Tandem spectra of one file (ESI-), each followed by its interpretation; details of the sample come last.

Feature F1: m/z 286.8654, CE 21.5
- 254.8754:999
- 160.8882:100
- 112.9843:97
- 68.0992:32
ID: Reads as inorganic or metal-containing ion. A better scan would help confirm this. Estimated probability 0.78. tR 28.9 min.

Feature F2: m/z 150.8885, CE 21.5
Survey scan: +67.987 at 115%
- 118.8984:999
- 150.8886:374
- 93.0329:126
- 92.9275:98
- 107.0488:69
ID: Reads as inorganic or metal-containing ion. Estimated probability 0.80. tR 28.8 min.

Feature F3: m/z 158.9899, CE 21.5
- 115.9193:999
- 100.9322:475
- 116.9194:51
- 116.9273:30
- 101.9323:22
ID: Reads as inorganic or metal-containing ion. Estimated probability 0.80. The spectrum may be mixed. tR 28.9 min.

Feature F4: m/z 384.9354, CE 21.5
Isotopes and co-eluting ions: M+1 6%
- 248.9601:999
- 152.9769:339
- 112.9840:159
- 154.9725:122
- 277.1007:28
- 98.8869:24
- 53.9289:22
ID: Reads as inorganic or metal-containing ion. Estimated probability 0.80. tR 28.9 min.

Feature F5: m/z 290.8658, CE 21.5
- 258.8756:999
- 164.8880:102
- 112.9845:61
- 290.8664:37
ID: Reads as inorganic or metal-containing ion. A better scan would help confirm this. Estimated probability 0.78. tR 28.8 min.

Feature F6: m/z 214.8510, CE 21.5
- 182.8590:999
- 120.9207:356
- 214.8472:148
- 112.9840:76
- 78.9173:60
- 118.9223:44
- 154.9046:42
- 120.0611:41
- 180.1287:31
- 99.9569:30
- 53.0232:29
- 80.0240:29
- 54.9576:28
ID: Reads as inorganic or metal-containing ion. A better scan would help confirm this. Estimated probability 0.78. The spectrum may be mixed. tR 28.8 min.

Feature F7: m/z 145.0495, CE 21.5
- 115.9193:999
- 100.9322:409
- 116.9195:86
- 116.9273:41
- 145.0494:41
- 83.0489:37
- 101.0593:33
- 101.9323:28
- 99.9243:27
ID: Reads as inorganic or metal-containing ion. Estimated probability 0.80. The spectrum may be mixed. tR 28.9 min.

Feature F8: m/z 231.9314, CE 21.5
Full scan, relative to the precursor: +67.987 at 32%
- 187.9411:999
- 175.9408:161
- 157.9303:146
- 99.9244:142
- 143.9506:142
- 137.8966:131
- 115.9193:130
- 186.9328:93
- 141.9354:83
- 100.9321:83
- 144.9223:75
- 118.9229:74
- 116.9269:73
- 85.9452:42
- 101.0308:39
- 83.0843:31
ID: Reads as inorganic or metal-containing ion. Estimated probability 0.80. tR 28.8 min.

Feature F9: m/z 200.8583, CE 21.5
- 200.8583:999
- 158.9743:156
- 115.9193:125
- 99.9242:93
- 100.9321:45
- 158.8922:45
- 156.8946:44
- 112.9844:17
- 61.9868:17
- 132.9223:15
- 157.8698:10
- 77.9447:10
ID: Reads as inorganic or metal-containing ion. Estimated probability 0.80. tR 28.8 min.

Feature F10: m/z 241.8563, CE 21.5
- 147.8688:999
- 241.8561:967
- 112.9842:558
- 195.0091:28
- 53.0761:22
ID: Reads as inorganic or metal-containing ion. A better scan would help confirm this. Estimated probability 0.78. tR 28.8 min.

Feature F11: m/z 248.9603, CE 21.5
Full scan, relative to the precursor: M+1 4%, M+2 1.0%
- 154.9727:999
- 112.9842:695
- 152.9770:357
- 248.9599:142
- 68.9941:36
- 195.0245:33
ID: Reads as inorganic or metal-containing ion. Estimated probability 0.80. tR 28.8 min.

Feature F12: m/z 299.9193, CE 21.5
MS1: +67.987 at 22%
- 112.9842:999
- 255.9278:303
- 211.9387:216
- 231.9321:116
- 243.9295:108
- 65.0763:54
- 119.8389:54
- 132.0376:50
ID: Reads as inorganic or metal-containing ion. Estimated probability 0.80. tR 28.8 min.

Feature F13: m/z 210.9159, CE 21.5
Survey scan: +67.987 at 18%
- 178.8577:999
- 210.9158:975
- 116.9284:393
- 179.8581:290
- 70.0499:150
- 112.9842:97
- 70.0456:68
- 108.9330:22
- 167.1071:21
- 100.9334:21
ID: Reads as inorganic or metal-containing ion. Estimated probability 0.80. tR 28.8 min.

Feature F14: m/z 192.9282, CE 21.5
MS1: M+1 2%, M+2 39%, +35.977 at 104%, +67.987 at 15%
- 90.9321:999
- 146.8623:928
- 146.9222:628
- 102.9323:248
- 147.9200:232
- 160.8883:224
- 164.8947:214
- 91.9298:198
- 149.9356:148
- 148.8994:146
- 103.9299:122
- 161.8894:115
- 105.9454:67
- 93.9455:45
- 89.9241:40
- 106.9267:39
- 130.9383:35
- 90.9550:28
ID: Reads as inorganic or metal-containing ion. Estimated probability 0.80. tR 28.8 min.

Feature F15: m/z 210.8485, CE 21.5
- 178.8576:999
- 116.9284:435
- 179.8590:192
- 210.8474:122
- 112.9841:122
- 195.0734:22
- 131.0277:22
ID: Reads as inorganic or metal-containing ion. Estimated probability 0.80. The spectrum may be mixed. tR 28.8 min.

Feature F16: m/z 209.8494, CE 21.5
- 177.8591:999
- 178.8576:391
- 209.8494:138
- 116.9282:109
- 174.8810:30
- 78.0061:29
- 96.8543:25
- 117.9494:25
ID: Reads as inorganic or metal-containing ion. Estimated probability 0.80. tR 28.8 min.

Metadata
Sample origin: Solanum lycopersicum
Instrument: Thermo Q Exactive Plus Orbitrap
Method: C30 reversed phase, negative mode
Extract: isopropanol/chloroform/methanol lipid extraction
Treatment: hypoxia (48 h waterlogging)
Strain: Moneymaker
Material: roots
Sample: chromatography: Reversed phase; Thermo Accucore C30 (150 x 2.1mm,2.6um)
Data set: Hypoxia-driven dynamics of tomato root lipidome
